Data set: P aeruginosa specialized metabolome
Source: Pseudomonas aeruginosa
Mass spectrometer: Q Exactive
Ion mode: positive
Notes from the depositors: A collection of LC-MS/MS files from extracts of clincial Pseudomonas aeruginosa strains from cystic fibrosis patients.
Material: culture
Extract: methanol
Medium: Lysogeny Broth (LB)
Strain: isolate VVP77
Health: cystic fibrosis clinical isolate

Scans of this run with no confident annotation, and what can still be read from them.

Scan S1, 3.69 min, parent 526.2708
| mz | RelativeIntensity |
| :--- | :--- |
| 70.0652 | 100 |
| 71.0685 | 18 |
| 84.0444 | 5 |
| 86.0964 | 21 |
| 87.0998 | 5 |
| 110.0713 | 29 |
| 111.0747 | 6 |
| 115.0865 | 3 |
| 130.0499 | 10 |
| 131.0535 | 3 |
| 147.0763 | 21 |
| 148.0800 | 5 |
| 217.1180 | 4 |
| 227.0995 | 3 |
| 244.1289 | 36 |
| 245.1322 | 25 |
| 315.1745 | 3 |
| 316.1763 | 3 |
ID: The ion is C23H37N6O8+. Class: Polypeptides. The selected precursor is its M+1 isotope peak.

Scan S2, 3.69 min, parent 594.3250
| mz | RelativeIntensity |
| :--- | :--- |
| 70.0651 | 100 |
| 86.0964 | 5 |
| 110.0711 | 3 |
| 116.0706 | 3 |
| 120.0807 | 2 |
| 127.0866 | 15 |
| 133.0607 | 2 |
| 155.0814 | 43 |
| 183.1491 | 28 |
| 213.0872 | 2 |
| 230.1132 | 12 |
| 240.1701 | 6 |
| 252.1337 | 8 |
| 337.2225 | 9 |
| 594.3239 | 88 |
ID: [M+H]+ of C27H43N7O8; a weak lead is CCC(C)C(NC(=O)C1CCCN1C(=O)CNC(=O)C1CCCN1)C(=O)N1CCCC1C(=O)NC(CC(N)=O)C(=O)O or something close to it.
Candidates for C27H43N7O8 [M+H]+, with the chance of each: 59% CCC(C)C(NC(=O)C1CCCN1C(=O)CNC(=O)C1CCCN1)C(=O)N1CCCC1C(=O)NC(CC(N)=O)C(=O)O; 41% none of these
Peak formulas, by exact mass: 594.3239 = C27H44N7O8+ precursor; 252.1337 = C12H18N3O3+; 240.1701 = C12H22N3O2+; 230.1132 = C9H16N3O4+; 183.1491 = C10H19N2O+; 155.0814 = C7H11N2O2+; 127.0866 = C6H11N2O+; 86.0964 = C5H12N+; 70.0651 = C4H8N+

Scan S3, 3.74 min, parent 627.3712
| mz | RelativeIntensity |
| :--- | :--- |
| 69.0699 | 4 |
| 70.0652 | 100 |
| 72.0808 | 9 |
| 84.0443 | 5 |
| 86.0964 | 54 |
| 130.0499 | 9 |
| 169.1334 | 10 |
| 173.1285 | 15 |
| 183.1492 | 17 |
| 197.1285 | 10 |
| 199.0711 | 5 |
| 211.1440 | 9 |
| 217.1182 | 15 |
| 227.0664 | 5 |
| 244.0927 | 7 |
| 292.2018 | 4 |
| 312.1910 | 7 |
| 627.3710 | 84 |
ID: [M+H]+ of C29H50N6O9; a weak lead is CCC(C)C(NC(=O)C1CCCN1C(=O)C(N)C(C)C)C(=O)NC(C(=O)N1CCCC1C(=O)NC(C(=O)O)C(C)O)C(C)O or something close to it. Class: Polypeptides.
Candidates for C29H50N6O9 [M+H]+, with the chance of each: 20% CCC(C)C(NC(=O)C1CCCN1C(=O)C(N)C(C)C)C(=O)NC(C(=O)N1CCCC1C(=O)NC(C(=O)O)C(C)O)C(C)O; 4% CCC(C)C(N)C(=O)N1CCCC1C(=O)NC(C(=O)NC(C(=O)N1CCCC1C(=O)NC(C(=O)O)C(C)O)C(C)O)C(C)C (in silico); 76% none of these
Peak formulas, by exact mass: 627.3710 = C29H51N6O9+ precursor; 312.1910 = C15H26N3O4+; 292.2018 = C16H26N3O2+; 244.0927 = C9H14N3O5+; 227.0664 = C9H11N2O5+; 217.1182 = C9H17N2O4+; 211.1440 = C11H19N2O2+; 199.0711 = C8H11N2O4+; 197.1285 = C10H17N2O2+; 183.1492 = C10H19N2O+; 173.1285 = C8H17N2O2+; 169.1334 = C9H17N2O+; 130.0499 = C5H8NO3+; 86.0964 = C5H12N+; 84.0443 = C4H6NO+; 72.0808 = C4H10N+; 70.0652 = C4H8N+

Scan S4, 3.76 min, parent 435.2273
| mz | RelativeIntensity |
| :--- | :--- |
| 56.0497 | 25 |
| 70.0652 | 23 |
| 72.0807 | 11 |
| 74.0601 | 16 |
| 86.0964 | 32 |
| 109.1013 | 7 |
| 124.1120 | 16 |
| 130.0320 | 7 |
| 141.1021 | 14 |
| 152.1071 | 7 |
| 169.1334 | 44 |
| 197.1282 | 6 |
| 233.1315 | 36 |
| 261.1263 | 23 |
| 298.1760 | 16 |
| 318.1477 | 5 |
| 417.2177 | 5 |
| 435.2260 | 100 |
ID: C18H35N4O6S+; most likely C18H34N4O6S as [M+H]+. No structure assigned.
Peak formulas, by exact mass: 435.2260 = C18H35N4O6S+ precursor; 417.2177 = C18H33N4O5S+; 318.1477 = C13H24N3O4S+; 298.1760 = C14H24N3O4+; 261.1263 = C11H21N2O3S+; 197.1282 = C10H17N2O2+; 169.1334 = C9H17N2O+; 152.1071 = C9H14NO+; 141.1021 = C7H13N2O+; 130.0320 = C5H8NOS+; 124.1120 = C8H14N+; 109.1013 = C8H13+; 86.0964 = C5H12N+; 74.0601 = C3H8NO+; 72.0807 = C4H10N+; 70.0652 = C4H8N+; 56.0497 = C3H6N+

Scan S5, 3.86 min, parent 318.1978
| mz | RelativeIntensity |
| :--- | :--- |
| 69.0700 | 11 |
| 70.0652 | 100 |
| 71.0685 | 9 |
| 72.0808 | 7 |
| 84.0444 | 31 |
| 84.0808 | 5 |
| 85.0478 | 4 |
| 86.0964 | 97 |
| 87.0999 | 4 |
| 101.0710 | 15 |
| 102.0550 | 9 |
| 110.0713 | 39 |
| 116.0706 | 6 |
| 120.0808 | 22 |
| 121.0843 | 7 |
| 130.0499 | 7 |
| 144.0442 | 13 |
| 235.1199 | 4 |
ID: Small ions: 120.0808 C8H10N+, 116.0706 C5H10NO2+, 110.0713 C5H8N3+, 102.0550 C4H8NO2+, 101.0710 C4H9N2O+, 86.0964 C5H12N+, 84.0444 C4H6NO+, 72.0808 C4H10N+, 70.0652 C4H8N+, 69.0700 C5H9+.

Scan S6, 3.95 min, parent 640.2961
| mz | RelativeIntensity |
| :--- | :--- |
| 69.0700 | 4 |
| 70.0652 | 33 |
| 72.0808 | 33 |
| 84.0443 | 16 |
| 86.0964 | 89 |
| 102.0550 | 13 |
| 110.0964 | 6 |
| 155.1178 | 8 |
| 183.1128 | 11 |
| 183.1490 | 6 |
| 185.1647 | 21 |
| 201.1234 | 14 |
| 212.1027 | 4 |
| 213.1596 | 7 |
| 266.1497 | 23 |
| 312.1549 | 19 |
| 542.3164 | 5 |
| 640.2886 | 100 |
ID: Small ions: 155.1178 C8H15N2O+, 110.0964 C7H12N+, 102.0550 C4H8NO2+, 86.0964 C5H12N+, 84.0443 C4H6NO+, 72.0808 C4H10N+, 70.0652 C4H8N+, 69.0700 C5H9+.

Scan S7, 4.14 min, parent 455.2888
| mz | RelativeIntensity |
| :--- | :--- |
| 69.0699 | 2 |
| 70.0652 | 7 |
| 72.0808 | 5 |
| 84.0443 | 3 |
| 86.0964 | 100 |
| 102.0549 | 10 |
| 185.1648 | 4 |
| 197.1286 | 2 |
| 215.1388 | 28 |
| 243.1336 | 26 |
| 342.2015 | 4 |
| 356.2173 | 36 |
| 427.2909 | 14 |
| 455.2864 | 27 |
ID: C22H39N4O6+; most likely C22H38N4O6 as [M+H]+. No structure assigned. Class: Carboxylic acids and derivatives.
Candidates for C22H38N4O6 [M+H]+, with the chance of each: 5% CCC(C)C1NC(=O)C(CCC(=O)O)NC(=O)C(C(C)CC)NC(=O)C(C(C)C)NC1=O (in silico); 3% CCC(C)C1NC(=O)C(CCC(=O)O)NC(=O)C(C(C)C)NC(=O)C(C(C)CC)NC1=O (in silico); 3% CCC(C)C1NC(=O)C(CCC(=O)O)NC(=O)C(CC(C)C)NC(=O)C(C(C)C)NC1=O (in silico); 89% none of these
Peak formulas, by exact mass: 455.2864 = C22H39N4O6+ precursor; 427.2909 = C21H39N4O5+; 356.2173 = C17H30N3O5+; 342.2015 = C16H28N3O5+; 243.1336 = C11H19N2O4+; 215.1388 = C10H19N2O3+; 102.0549 = C4H8NO2+; 86.0964 = C5H12N+; 72.0808 = C4H10N+; 70.0652 = C4H8N+

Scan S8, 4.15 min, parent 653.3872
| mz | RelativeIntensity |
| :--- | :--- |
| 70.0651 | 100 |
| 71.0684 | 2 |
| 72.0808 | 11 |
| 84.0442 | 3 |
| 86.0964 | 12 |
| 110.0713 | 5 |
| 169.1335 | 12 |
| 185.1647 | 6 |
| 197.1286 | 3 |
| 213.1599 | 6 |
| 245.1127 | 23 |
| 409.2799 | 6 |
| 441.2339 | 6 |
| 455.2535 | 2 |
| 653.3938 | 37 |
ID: [M+H]+ of C31H52N6O9; a weak lead is CC(C)CC(NC(=O)C(N)C(C)C)C(=O)N1CCCC1C(=O)NC(C(=O)N1CCCC1C(=O)NC(CCC(=O)O)C(=O)O)C(C)C or something close to it.
Candidates for C31H52N6O9 [M+H]+, with the chance of each: 53% CC(C)CC(NC(=O)C(N)C(C)C)C(=O)N1CCCC1C(=O)NC(C(=O)N1CCCC1C(=O)NC(CCC(=O)O)C(=O)O)C(C)C; 3% CC(C)CC(N)C(=O)NC(C(=O)N1CCCC1C(=O)NC(C(=O)N1CCCC1C(=O)NC(CCC(=O)O)C(=O)O)C(C)C)C(C)C (in silico); 44% none of these
Peak formulas, by exact mass: 653.3938 = C31H53N6O9+ precursor; 441.2339 = C20H33N4O7+; 245.1127 = C10H17N2O5+; 213.1599 = C11H21N2O2+; 185.1647 = C10H21N2O+; 169.1335 = C9H17N2O+; 110.0713 = C5H8N3+; 86.0964 = C5H12N+; 72.0808 = C4H10N+; 70.0651 = C4H8N+

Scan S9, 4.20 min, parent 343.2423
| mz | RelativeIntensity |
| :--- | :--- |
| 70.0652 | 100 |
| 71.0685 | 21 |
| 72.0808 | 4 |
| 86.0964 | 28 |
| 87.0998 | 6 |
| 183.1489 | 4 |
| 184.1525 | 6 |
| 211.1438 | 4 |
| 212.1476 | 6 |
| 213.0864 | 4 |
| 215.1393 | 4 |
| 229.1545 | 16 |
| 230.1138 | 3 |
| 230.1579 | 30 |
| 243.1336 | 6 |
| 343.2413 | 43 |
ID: [M+H]+ of C17H31N3O4; a weak lead is Leu-Pro-Ile, CCC(C)C(NC(=O)C1CCCN1C(=O)C(N)CC(C)C)C(=O)O or something close to it. The selected precursor is its M+1 isotope peak.

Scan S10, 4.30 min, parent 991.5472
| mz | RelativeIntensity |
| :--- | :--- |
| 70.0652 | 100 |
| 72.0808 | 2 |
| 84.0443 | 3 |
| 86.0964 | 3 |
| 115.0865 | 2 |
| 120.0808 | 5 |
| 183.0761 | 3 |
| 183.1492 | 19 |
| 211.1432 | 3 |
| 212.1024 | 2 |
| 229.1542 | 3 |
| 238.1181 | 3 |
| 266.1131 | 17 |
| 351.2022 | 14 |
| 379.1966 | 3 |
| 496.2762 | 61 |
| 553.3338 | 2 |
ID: C46H75N10O14+; most likely C23H37N5O7 as [2M+H]+. No structure assigned. Class: Polypeptides. Another ion of the same compound would help confirm this.
Peak formulas, by exact mass: 266.1131 = C12H16N3O4+; 183.1492 = C10H19N2O+; 120.0808 = C8H10N+; 70.0652 = C4H8N+

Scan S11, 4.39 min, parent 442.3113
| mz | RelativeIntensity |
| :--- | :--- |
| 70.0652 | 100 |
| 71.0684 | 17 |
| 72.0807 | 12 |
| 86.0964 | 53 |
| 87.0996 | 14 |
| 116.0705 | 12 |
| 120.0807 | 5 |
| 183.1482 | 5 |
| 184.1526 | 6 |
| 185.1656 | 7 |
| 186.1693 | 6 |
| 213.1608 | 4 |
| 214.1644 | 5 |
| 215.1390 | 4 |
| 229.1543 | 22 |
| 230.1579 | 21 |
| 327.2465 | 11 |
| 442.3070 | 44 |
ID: Ion formula probably C22H41N4O5+. The selected precursor is its M+1 isotope peak.

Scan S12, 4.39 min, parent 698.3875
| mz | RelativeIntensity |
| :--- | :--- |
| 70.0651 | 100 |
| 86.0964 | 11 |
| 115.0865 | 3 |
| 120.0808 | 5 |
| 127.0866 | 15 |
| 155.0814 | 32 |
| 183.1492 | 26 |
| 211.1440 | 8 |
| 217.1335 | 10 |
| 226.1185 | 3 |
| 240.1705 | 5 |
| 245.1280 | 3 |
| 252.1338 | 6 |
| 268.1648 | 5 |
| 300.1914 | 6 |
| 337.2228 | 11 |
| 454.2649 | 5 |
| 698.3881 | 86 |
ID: Tentative formulas, best first: C34H56N3O12+, score 0.11. Small ions: 155.0814 C7H11N2O2+, 127.0866 C6H11N2O+, 120.0808 C8H10N+, 86.0964 C5H12N+, 70.0651 C4H8N+.

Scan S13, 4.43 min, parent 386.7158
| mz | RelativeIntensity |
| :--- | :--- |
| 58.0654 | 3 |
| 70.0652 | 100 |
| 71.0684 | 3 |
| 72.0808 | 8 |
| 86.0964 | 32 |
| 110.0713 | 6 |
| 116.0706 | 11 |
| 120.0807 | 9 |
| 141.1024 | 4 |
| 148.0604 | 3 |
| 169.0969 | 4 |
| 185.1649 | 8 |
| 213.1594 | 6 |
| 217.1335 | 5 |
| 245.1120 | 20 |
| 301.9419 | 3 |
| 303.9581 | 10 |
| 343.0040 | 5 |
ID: Small ions: 120.0807 C8H10N+, 116.0706 C5H10NO2+, 110.0713 C5H8N3+, 86.0964 C5H12N+, 72.0808 C4H10N+, 70.0652 C4H8N+.

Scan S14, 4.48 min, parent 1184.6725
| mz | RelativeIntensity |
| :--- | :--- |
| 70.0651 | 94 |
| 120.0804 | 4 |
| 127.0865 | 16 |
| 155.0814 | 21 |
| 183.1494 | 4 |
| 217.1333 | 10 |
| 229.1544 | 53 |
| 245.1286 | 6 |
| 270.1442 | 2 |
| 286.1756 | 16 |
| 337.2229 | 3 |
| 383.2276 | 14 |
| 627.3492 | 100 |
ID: Small ions: 155.0814 C7H11N2O2+, 127.0865 C6H11N2O+, 70.0651 C4H8N+.

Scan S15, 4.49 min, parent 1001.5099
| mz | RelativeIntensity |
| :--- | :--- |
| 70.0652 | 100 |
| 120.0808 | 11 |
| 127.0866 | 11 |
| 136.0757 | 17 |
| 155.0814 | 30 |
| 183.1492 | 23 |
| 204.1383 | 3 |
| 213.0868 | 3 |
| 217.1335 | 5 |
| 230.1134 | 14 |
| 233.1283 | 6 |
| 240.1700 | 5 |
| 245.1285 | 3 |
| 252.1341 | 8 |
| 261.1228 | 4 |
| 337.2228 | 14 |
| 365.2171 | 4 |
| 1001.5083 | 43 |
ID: [M+H]+ of C50H68N10O12; a weak lead is CCC(C)C(NC(=O)C1CCCN1C(=O)CNC(=O)C1CCCN1C(=O)C(Cc1ccccc1)NC(=O)C1CCCN1C(=O)C(N)Cc1ccc(O)cc1)C(=O)N1CCCC1C(=O)NC(CC(N)=O)C(=O)O or something close to it.
Candidates for C50H68N10O12 [M+H]+, with the chance of each: 41% CCC(C)C(NC(=O)C1CCCN1C(=O)CNC(=O)C1CCCN1C(=O)C(Cc1ccccc1)NC(=O)C1CCCN1C(=O)C(N)Cc1ccc(O)cc1)C(=O)N1CCCC1C(=O)NC(CC(N)=O)C(=O)O; 59% none of these
Peak formulas, by exact mass: 1001.5083 = C50H69N10O12+ precursor; 252.1341 = C12H18N3O3+; 240.1700 = C12H22N3O2+; 233.1283 = C13H17N2O2+; 230.1134 = C9H16N3O4+; 217.1335 = C13H17N2O+; 183.1492 = C10H19N2O+; 155.0814 = C7H11N2O2+; 136.0757 = C8H10NO+; 127.0866 = C6H11N2O+; 120.0808 = C8H10N+; 70.0652 = C4H8N+
